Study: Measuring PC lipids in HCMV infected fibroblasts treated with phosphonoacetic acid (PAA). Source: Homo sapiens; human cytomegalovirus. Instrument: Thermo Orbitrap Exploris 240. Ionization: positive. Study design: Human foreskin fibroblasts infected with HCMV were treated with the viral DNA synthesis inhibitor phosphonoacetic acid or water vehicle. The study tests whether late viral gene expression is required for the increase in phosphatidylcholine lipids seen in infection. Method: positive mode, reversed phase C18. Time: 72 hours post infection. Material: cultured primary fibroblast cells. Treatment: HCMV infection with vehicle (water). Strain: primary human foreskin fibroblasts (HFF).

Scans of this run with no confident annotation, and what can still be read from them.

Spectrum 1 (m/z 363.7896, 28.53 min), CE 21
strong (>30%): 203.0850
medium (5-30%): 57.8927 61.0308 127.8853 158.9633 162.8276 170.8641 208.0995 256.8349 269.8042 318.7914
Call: Reads as inorganic or metal-containing ion. Confidence 0.65.

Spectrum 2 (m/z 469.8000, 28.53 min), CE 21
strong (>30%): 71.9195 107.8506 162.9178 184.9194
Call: Reads as inorganic or metal-containing ion. Confidence 0.65.

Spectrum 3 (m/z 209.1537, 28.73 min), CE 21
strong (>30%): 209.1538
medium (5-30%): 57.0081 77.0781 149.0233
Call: Tentative composition C13H21O2+. The spectrum may be mixed.

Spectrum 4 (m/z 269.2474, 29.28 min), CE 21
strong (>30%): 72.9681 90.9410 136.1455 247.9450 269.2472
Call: Tentative composition C17H33O2+. Much of the strong signal is not assigned to this ion.

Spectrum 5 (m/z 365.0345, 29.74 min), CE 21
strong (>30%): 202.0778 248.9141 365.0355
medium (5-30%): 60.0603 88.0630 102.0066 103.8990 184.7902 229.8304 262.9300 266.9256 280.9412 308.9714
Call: Reads as inorganic or metal-containing ion. Confidence 0.65.

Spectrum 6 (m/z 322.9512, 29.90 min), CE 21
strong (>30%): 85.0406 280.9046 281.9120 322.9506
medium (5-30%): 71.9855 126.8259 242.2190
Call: Reads as inorganic or metal-containing ion. Confidence 0.65.
